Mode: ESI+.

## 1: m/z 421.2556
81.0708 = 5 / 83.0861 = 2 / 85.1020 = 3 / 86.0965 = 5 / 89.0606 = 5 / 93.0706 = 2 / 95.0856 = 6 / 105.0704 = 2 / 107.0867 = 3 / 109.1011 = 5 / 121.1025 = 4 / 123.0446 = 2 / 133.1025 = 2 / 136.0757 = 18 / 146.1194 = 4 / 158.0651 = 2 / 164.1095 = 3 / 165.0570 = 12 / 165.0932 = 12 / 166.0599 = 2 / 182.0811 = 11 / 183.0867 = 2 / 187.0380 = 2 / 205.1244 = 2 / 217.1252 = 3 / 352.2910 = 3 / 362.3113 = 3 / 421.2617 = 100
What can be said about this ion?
Fragments with one fitting formula: 123.0446 C7H7O2+, 109.1011 C8H13+, 107.0867 C8H11+, 105.0704 C8H9+, 95.0856 C7H11+, 93.0706 C7H9+, 89.0606 C4H9O2+, 86.0965 C5H12N+, 85.1020 C6H13+, 83.0861 C6H11+, 81.0708 C6H9+. Commonly read as 89.0606 (polyethylene glycol unit), 86.0965 (leucine or isoleucine immonium), though other structures fit. Formula: undetermined. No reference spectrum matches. It comes off at 329 s.

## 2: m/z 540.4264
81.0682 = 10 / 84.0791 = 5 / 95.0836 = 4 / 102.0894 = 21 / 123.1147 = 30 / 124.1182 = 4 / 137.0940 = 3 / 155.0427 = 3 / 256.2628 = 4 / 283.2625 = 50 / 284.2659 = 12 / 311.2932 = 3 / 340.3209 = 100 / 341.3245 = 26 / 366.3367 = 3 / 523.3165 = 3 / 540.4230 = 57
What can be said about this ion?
Ion C31H58NO6+, likely [M+H]+ of C31H57NO6; structure open. Likely class: Fatty Acyls. Estimated probability 0.80. It comes off at 330 s.
Peaks: 283.2625 C18H35O2+; 340.3209 C21H42NO2+; 540.4230 C31H58NO6+ precursor
Possible structures for C31H57NO6 [M+H]+ (probability): CCCCCCCCCCCCCCCC(=O)OCCN1C(C)(C)CC(OC(=O)CCC(=O)O)CC1(C)C (in silico), p=0.23; none of these, p=0.77

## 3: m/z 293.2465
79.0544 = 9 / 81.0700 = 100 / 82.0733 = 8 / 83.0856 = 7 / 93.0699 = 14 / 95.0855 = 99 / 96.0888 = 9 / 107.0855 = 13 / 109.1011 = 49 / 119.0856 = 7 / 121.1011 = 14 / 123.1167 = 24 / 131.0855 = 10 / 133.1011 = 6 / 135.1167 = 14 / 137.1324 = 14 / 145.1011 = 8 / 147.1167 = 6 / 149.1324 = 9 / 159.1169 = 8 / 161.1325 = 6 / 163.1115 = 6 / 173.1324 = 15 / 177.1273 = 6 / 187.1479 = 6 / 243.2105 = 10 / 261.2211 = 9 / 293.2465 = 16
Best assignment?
A weak lead: FA 18:3 methyl ester, C19H32O2, [M+H]+. Estimated probability 0.54. It comes off at 331 s.
Peaks: 79.0544 C6H7+; 81.0700 C6H9+; 83.0856 C6H11+; 93.0699 C7H9+; 95.0855 C7H11+; 107.0855 C8H11+; 109.1011 C8H13+; 119.0856 C9H11+; 121.1011 C9H13+; 123.1167 C9H15+; 131.0855 C10H11+; 133.1011 C10H13+; 135.1167 C10H15+; 137.1324 C10H17+; 145.1011 C11H13+; 147.1167 C11H15+; 149.1324 C11H17+; 159.1169 C12H15+; 161.1325 C12H17+; 163.1115 C11H15O+; 177.1273 C12H17O+; 243.2105 C18H27+ (loss of CH6O2); 261.2211 C18H29O+ (loss of CH4O); 293.2465 C19H33O2+ precursor

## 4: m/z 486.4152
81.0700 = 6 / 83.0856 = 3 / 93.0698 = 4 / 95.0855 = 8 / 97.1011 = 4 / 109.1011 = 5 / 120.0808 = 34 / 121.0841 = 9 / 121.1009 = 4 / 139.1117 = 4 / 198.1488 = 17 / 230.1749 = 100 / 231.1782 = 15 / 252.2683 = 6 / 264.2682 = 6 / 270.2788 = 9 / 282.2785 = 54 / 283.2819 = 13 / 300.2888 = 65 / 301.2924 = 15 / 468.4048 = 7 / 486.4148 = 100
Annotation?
A weak lead: Cer 28:1;O4, C28H55NO5, [M+H]+. Estimated probability 0.53. It comes off at 331 s.
Peaks: 81.0700 C6H9+; 95.0855 C7H11+; 109.1011 C8H13+; 120.0808 C8H10N+; 121.1009 C9H13+; 198.1488 C11H20NO2+; 230.1749 C12H24NO3+; 252.2683 C17H34N+; 264.2682 C18H34N+; 270.2788 C17H36NO+; 282.2785 C18H36NO+; 300.2888 C18H38NO2+; 468.4048 C28H54NO4+ (loss of H2O); 486.4148 C28H56NO5+ precursor

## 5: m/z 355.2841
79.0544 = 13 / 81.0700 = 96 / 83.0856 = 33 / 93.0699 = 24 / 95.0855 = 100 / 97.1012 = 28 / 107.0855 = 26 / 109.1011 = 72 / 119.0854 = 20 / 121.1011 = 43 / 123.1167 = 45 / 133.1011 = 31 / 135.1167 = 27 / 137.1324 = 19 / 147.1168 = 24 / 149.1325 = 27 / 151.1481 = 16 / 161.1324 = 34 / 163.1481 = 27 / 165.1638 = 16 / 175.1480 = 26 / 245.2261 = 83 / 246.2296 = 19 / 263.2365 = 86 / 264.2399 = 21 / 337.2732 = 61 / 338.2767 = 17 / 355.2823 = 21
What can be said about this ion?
Ion C21H39O4+, likely [M+H]+ of C21H38O4; structure open. Estimated probability 0.96. It comes off at 332 s.
Peaks: 79.0544 C6H7+; 81.0700 C6H9+; 83.0856 C6H11+; 93.0699 C7H9+; 95.0855 C7H11+; 97.1012 C7H13+; 107.0855 C8H11+; 109.1011 C8H13+; 119.0854 C9H11+; 121.1011 C9H13+; 123.1167 C9H15+; 133.1011 C10H13+; 135.1167 C10H15+; 137.1324 C10H17+; 147.1168 C11H15+; 149.1325 C11H17+; 151.1481 C11H19+; 161.1324 C12H17+; 163.1481 C12H19+; 165.1638 C12H21+; 175.1480 C13H19+; 245.2261 C18H29+; 263.2365 C18H31O+ (loss of C3H8O3); 337.2732 C21H37O3+ (loss of H2O); 355.2823 C21H39O4+ precursor

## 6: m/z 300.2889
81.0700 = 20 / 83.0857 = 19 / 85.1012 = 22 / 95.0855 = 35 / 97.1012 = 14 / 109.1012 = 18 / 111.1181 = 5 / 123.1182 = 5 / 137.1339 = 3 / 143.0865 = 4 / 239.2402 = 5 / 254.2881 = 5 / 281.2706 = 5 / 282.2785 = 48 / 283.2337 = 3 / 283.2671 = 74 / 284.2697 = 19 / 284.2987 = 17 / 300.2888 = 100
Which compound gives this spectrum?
The ion is C18H38NO2+. Likely class: Organonitrogen compounds. Estimated probability 1.00. It comes off at 332 s.
Peaks: 81.0700 C6H9+; 83.0857 C6H11+; 85.1012 C6H13+; 95.0855 C7H11+; 97.1012 C7H13+; 109.1012 C8H13+; 282.2785 C18H36NO+ (loss of H2O); 300.2888 C18H38NO2+ precursor

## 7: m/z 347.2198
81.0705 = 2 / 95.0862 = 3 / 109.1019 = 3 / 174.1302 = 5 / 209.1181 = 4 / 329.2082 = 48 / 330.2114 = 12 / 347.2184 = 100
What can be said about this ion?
Ion C19H32NaO4+, likely [M+Na]+ of C19H32O4; structure open. Estimated probability 0.86. It comes off at 333 s.
Peaks: 95.0862 C7H11+; 109.1019 C8H13+; 209.1181 C12H17O3+; 329.2082 C19H30NaO3+ (loss of H2O); 347.2184 C19H32NaO4+ precursor

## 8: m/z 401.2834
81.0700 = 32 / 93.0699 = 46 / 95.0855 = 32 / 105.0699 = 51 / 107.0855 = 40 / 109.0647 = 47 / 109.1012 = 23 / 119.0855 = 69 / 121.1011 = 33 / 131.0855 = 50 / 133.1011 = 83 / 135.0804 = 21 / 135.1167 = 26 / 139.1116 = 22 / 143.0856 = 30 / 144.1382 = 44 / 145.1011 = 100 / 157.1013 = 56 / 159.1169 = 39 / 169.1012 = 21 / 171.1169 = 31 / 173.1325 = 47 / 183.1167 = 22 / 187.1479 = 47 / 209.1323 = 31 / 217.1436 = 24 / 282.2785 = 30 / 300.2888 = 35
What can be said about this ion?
Fragments with one fitting formula: 173.1325 C13H17+, 171.1169 C13H15+, 169.1012 C13H13+, 159.1169 C12H15+, 157.1013 C12H13+, 145.1011 C11H13+, 143.0856 C11H11+, 135.1167 C10H15+, 133.1011 C10H13+, 131.0855 C10H11+, 121.1011 C9H13+, 119.0855 C9H11+, 109.1012 C8H13+, 107.0855 C8H11+, 105.0699 C8H9+, 95.0855 C7H11+, 93.0699 C7H9+, 81.0700 C6H9+. Candidate ion formulas, none certain: C21H41N2O3S+ 0.18. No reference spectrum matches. It comes off at 334 s.

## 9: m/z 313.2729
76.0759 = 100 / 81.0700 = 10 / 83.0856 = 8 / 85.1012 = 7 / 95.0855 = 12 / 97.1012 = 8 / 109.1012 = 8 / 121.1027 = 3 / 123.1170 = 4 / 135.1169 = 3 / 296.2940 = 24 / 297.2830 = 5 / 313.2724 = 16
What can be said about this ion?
The ion is C19H37O3+. This scan alone may not settle the call. Some main peaks are unassigned, so the spectrum may be mixed. It comes off at 335 s.

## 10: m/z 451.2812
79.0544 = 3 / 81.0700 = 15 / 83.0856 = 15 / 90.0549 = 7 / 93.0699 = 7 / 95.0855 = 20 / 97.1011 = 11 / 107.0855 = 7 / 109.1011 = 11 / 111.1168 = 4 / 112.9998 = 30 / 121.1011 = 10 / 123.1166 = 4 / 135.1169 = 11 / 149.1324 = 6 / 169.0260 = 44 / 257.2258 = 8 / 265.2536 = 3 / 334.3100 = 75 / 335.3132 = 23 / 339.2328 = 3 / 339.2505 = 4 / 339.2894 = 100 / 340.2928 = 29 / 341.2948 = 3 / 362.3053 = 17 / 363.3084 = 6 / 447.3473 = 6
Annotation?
Tentatively CCCCCCCCC=CCCCCCCCC(=O)OCC(O)COP(=O)(O)OC or a related isomer (C22H43O7P, [M+H]+). Likely class: Glycerophospholipids. Estimated probability 0.60. It comes off at 336 s.
Peaks: 81.0700 C6H9+; 83.0856 C6H11+; 93.0699 C7H9+; 95.0855 C7H11+; 97.1011 C7H13+; 107.0855 C8H11+; 109.1011 C8H13+; 111.1168 C8H15+; 112.9998 CH6O4P+; 121.1011 C9H13+; 123.1166 C9H15+; 135.1169 C10H15+; 149.1324 C11H17+; 169.0260 C4H10O5P+; 257.2258 C19H29+; 339.2894 C21H39O3+
Possible structures for C22H43O7P [M+H]+ (probability): CCCCCCCCC=CCCCCCCCC(=O)OCC(O)COP(=O)(O)OC, p=0.60; CCCCCCCCC=CCCCCCCCC(=O)OC(CO)COP(=O)(O)OC, p=0.08; none of these, p=0.32

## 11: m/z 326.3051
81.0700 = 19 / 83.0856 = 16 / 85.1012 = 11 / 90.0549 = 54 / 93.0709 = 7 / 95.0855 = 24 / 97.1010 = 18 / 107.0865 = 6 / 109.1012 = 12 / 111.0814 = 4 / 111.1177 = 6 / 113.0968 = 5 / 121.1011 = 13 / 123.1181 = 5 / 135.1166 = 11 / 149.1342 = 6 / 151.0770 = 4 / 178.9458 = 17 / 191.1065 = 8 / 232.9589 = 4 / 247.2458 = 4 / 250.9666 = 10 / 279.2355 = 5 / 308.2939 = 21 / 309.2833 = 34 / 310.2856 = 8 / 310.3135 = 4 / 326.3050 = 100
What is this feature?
A weak lead: NAE 18:1, C20H39NO2, [M+H]+. Estimated probability 0.50. It comes off at 336 s.
Peaks: 81.0700 C6H9+; 83.0856 C6H11+; 85.1012 C6H13+; 90.0549 C3H8NO2+; 93.0709 C7H9+; 95.0855 C7H11+; 97.1010 C7H13+; 107.0865 C8H11+; 109.1012 C8H13+; 111.0814 C7H11O+; 111.1177 C8H15+; 113.0968 C7H13O+; 121.1011 C9H13+; 135.1166 C10H15+; 308.2939 C20H38NO+ (loss of H2O); 326.3050 C20H40NO2+ precursor

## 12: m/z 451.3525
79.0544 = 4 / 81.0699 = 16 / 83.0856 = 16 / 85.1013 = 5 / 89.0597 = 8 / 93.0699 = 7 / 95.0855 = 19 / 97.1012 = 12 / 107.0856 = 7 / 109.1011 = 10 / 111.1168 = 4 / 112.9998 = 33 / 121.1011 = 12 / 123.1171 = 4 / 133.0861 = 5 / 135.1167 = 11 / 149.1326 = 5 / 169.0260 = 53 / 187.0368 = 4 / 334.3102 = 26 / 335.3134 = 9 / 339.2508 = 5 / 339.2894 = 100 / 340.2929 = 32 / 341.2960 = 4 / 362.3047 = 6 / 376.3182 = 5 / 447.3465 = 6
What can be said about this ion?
Ion formula probably C26H47N2O4+. Estimated probability 0.55. It comes off at 337 s.
Peaks: 81.0699 C6H9+; 83.0856 C6H11+; 85.1013 C6H13+; 93.0699 C7H9+; 95.0855 C7H11+; 97.1012 C7H13+; 107.0856 C8H11+; 109.1011 C8H13+; 111.1168 C8H15+; 121.1011 C9H13+; 135.1167 C10H15+; 149.1326 C11H17+; 334.3102 C22H40NO+; 339.2508 C20H35O4+; 339.2894 C21H39O3+; 362.3047 C23H40NO2+ (loss of C3H7NO2)

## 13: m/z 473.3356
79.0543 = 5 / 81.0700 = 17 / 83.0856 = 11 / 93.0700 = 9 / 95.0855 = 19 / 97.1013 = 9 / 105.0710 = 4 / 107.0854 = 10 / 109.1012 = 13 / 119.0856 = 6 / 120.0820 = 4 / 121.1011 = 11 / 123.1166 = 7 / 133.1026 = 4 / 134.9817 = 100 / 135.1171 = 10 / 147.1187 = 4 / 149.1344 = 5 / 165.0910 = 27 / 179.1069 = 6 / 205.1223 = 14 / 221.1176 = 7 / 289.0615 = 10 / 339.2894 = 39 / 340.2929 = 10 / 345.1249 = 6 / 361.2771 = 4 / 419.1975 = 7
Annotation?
Fragments with one fitting formula: 135.1171 C10H15+, 123.1166 C9H15+, 121.1011 C9H13+, 119.0856 C9H11+, 109.1012 C8H13+, 107.0854 C8H11+, 97.1013 C7H13+, 95.0855 C7H11+, 93.0700 C7H9+, 83.0856 C6H11+, 81.0700 C6H9+. Formula: undetermined. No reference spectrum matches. It comes off at 337 s.

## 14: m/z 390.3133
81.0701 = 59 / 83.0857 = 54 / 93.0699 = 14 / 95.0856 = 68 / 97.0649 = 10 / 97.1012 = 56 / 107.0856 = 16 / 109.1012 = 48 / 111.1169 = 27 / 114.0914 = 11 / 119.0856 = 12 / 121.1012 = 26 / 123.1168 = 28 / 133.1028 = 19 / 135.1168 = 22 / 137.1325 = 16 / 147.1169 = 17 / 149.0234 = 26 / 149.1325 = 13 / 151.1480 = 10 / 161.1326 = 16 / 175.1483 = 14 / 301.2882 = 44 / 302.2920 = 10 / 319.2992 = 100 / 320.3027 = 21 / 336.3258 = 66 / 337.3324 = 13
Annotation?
Fragments with one fitting formula: 161.1326 C12H17+, 151.1480 C11H19+, 149.1325 C11H17+, 147.1169 C11H15+, 137.1325 C10H17+, 135.1168 C10H15+, 123.1168 C9H15+, 121.1012 C9H13+, 119.0856 C9H11+, 111.1169 C8H15+, 109.1012 C8H13+, 107.0856 C8H11+, 97.1012 C7H13+, 95.0856 C7H11+, 93.0699 C7H9+, 83.0857 C6H11+, 81.0701 C6H9+. Formula: undetermined. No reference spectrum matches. It comes off at 338 s.

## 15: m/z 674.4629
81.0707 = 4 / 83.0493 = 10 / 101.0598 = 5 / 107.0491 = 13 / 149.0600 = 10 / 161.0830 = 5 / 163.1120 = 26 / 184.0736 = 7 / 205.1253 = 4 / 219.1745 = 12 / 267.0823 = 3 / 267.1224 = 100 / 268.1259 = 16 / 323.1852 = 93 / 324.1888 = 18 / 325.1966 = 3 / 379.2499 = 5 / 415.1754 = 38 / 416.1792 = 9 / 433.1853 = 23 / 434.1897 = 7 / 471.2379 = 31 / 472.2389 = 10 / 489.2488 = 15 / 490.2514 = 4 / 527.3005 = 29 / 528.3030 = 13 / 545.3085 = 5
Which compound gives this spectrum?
[M+NH4]+ of C39H60O8, probably CC(C)(C)c1cc(CCC(=O)OCC(CO)(CO)COC(=O)CCc2cc(C(C)(C)C)c(O)c(C(C)(C)C)c2)cc(C(C)(C)C)c1O. Likely class: Benzene and substituted derivatives. Estimated probability 0.75. It comes off at 338 s.
Peaks: 83.0493 C5H7O+; 101.0598 C5H9O2+; 107.0491 C7H7O+ hydroxybenzyl; 149.0600 C9H9O2+; 163.1120 C11H15O+; 219.1745 C15H23O+; 267.1224 C14H19O5+; 323.1852 C18H27O5+; 379.2499 C22H35O5+; 433.1853 C23H29O8+; 489.2488 C27H37O8+; 545.3085 C31H45O8+
Possible structures for C39H60O8 [M+NH4]+ (probability): CC(C)(C)c1cc(CCC(=O)OCC(CO)(CO)COC(=O)CCc2cc(C(C)(C)C)c(O)c(C(C)(C)C)c2)cc(C(C)(C)C)c1O, p=0.75; none of these, p=0.25

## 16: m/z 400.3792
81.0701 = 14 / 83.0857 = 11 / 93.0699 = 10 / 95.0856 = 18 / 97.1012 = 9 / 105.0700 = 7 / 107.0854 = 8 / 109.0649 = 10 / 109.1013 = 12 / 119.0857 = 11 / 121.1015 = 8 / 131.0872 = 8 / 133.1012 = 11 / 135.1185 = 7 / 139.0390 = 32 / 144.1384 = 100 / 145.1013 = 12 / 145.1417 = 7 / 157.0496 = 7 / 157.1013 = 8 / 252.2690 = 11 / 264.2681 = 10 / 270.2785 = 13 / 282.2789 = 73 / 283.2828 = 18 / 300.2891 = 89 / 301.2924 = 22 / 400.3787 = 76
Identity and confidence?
Ion C24H50NO3+, likely [M+H]+ of C24H49NO3; structure open. Estimated probability 0.77. It comes off at 339 s.
Peaks: 81.0701 C6H9+; 83.0857 C6H11+; 93.0699 C7H9+; 95.0856 C7H11+; 97.1012 C7H13+; 105.0700 C8H9+; 107.0854 C8H11+; 109.0649 C7H9O+; 109.1013 C8H13+; 119.0857 C9H11+; 121.1015 C9H13+; 133.1012 C10H13+; 144.1384 C8H18NO+; 145.1013 C11H13+; 252.2690 C17H34N+; 270.2785 C17H36NO+; 282.2789 C18H36NO+; 300.2891 C18H38NO2+; 400.3787 C24H50NO3+ precursor

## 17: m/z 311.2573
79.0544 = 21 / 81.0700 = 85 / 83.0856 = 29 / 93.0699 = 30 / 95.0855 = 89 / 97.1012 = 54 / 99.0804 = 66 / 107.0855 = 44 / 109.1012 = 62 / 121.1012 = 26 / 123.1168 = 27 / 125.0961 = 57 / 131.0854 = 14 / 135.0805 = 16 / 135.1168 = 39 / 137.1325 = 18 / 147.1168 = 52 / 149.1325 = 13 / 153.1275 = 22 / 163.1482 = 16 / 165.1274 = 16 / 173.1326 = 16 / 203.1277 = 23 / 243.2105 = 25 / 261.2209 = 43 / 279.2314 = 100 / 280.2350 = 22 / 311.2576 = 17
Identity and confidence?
A weak lead: FA 18:2;O methyl ester, C19H34O3, [M+H]+. Estimated probability 0.52. It comes off at 339 s.
Peaks: 79.0544 C6H7+; 81.0700 C6H9+; 83.0856 C6H11+; 93.0699 C7H9+; 95.0855 C7H11+; 97.1012 C7H13+; 99.0804 C6H11O+; 107.0855 C8H11+; 109.1012 C8H13+; 121.1012 C9H13+; 123.1168 C9H15+; 125.0961 C8H13O+; 131.0854 C10H11+; 135.0805 C9H11O+; 135.1168 C10H15+; 137.1325 C10H17+; 147.1168 C11H15+; 149.1325 C11H17+; 153.1275 C10H17O+; 163.1482 C12H19+; 165.1274 C11H17O+; 243.2105 C18H27+ (loss of CH8O3); 261.2209 C18H29O+ (loss of CH6O2); 279.2314 C18H31O2+ (loss of CH4O); 311.2576 C19H35O3+ precursor

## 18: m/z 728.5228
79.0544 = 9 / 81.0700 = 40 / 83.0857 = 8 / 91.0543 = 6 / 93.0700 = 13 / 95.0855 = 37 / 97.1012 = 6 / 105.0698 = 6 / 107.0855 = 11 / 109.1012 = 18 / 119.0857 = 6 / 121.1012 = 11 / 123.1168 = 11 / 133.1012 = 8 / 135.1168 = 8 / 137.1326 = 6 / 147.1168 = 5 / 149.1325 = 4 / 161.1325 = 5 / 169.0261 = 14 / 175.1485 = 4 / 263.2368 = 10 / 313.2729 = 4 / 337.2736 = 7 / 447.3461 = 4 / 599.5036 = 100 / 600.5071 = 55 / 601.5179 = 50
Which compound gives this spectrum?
[M+NH4]+ of C40H71O8P; probably CCCCCC=CCC=CCCCCCCCC(=O)OCC(COP(=O)(O)OC)OC(=O)CCCCCCCC=CCC=CCCCCC or a near isomer. Estimated probability 0.71. It comes off at 340 s.
Peaks: 79.0544 C6H7+; 81.0700 C6H9+; 83.0857 C6H11+; 91.0543 C7H7+; 93.0700 C7H9+; 95.0855 C7H11+; 97.1012 C7H13+; 105.0698 C8H9+; 107.0855 C8H11+; 109.1012 C8H13+; 119.0857 C9H11+; 121.1012 C9H13+; 123.1168 C9H15+; 133.1012 C10H13+; 135.1168 C10H15+; 137.1326 C10H17+; 147.1168 C11H15+; 149.1325 C11H17+; 161.1325 C12H17+; 169.0261 C4H10O5P+; 175.1485 C13H19+; 263.2368 C18H31O+; 313.2729 C19H37O3+; 337.2736 C21H37O3+; 447.3461 C28H47O4+; 599.5036 C39H67O4+; 601.5179 C39H69O4+
Possible structures for C40H71O8P [M+NH4]+ (probability): CCCCCC=CCC=CCCCCCCCC(=O)OCC(COP(=O)(O)OC)OC(=O)CCCCCCCC=CCC=CCCCCC, p=0.71; CCC=CCC=CCC=CCCCCCCCCCC(=O)OC(COC(=O)CCCCCCCC=CCCCCCC)COP(=O)(O)OC, p=0.03; none of these, p=0.26

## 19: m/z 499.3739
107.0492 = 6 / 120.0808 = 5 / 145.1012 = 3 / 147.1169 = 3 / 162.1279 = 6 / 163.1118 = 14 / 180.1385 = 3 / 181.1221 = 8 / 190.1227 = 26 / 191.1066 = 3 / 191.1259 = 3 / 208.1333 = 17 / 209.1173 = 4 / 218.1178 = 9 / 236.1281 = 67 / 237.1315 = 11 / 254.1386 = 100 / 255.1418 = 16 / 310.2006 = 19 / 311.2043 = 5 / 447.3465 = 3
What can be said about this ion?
Ion formula probably C27H51N2O6+. Estimated probability 0.61. It comes off at 340 s.
Peaks: 107.0492 C7H7O+; 120.0808 C8H10N+; 162.1279 C11H16N+; 163.1118 C11H15O+; 181.1221 C11H17O2+; 190.1227 C12H16NO+; 208.1333 C12H18NO2+; 218.1178 C13H16NO2+; 236.1281 C13H18NO3+; 254.1386 C13H20NO4+; 310.2006 C17H28NO4+

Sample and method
Organism or sample type: Zea mays with Bacillus subtilis
Acquired on: Q-Exactive
Preparation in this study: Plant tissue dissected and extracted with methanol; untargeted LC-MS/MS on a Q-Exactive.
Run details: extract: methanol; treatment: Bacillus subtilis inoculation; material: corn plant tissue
Project: Corn-Bacillus Interaction V
Repository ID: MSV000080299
